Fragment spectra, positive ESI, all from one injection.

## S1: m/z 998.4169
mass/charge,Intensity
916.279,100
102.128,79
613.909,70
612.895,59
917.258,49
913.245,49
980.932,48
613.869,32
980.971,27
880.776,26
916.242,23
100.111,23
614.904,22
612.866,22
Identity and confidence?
By mass alone: 102.128 C6H16N+, 100.111 C6H14N+. Observed at 10.4 min.

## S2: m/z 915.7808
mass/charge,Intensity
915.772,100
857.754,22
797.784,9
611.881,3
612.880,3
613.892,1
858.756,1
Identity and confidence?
Ion formula C59H104NaO5+; adduct and structure open. This ion alone may not settle the call. Observed at 10.7 min.

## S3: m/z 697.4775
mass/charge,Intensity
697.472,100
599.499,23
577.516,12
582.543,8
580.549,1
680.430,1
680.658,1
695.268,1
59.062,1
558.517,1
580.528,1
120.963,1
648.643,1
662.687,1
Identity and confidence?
Tentatively the lipid PA 34:1 (C37H71O8P, [M+Na]+). This ion alone may not settle the call. Estimated probability 0.64. Observed at 9.6 min.
Peak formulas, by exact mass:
- 577.516 C35H70NaO4+
- 599.499 C37H68NaO4+ (H3PO4 lost)
- 697.472 C37H71NaO8P+ precursor

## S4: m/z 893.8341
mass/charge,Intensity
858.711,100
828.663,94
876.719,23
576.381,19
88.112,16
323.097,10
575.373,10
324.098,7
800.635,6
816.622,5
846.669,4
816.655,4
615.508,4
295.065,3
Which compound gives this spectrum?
Best ion formula, uncertain: C56H110NO6+. The selected precursor is its M+1 isotope peak. Observed at 10.4 min.

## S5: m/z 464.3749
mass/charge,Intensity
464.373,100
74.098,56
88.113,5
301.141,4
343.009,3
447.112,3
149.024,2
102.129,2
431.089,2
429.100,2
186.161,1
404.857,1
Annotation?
Best ion formula, uncertain: C28H50NO4+. This scan alone may not settle the call. Observed at 11.6 min.

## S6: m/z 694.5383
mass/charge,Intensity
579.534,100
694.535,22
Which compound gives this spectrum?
Best ion formula, uncertain: C37H77NO8P+. This scan alone may not settle the call. Observed at 11.2 min.

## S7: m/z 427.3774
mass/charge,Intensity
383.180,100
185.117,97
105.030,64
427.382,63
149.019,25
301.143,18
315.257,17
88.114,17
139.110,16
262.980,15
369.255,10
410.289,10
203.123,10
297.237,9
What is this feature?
Unassigned. Observed at 12.2 min.

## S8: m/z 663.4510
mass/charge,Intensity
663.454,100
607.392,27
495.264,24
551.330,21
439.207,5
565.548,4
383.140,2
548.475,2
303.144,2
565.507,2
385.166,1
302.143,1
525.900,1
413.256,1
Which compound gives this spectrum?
[M+H]+ of C42H63O4P; probably Tris(2,4-di-tert-butylphenyl)phosphate, CC(C)(C)c1ccc(OP(=O)(Oc2ccc(C(C)(C)C)cc2C(C)(C)C)Oc2ccc(C(C)(C)C)cc2C(C)(C)C)c(C(C)(C)C)c1 or a near isomer. Class: Organic phosphoric acids and derivatives. Estimated probability 0.73. Observed at 11.6 min.
Peak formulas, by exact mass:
- 383.140 C22H24O4P+
- 495.264 C30H40O4P+
- 551.330 C34H48O4P+
- 607.392 C38H56O4P+ (C4H8 lost)
- 663.454 C42H64O4P+ precursor
Candidates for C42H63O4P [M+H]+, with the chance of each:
- 0.39 Tris(2,4-di-tert-butylphenyl)phosphate, CC(C)(C)c1ccc(OP(=O)(Oc2ccc(C(C)(C)C)cc2C(C)(C)C)Oc2ccc(C(C)(C)C)cc2C(C)(C)C)c(C(C)(C)C)c1
- 0.04 tris(3,5-ditert-butylphenyl) phosphate, CC(C)(C)c1cc(OP(=O)(Oc2cc(C(C)(C)C)cc(C(C)(C)C)c2)Oc2cc(C(C)(C)C)cc(C(C)(C)C)c2)cc(C(C)(C)C)c1
- 0.57 not listed

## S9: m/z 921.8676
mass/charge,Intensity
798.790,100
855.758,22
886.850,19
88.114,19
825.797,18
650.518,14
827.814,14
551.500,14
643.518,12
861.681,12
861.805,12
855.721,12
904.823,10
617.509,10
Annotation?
Best ion formula, uncertain: C58H114NO6+. The selected precursor is its M+1 isotope peak. Estimated probability 0.73. Observed at 10.6 min.

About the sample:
Organism: Mus musculus
Study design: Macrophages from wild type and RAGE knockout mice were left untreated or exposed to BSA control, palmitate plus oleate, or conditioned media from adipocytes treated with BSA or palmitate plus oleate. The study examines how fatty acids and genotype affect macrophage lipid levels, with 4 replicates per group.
Material: macrophages
Genotype: wild type
Method: QTOF positive mode
Treatment: BSA (control)
Data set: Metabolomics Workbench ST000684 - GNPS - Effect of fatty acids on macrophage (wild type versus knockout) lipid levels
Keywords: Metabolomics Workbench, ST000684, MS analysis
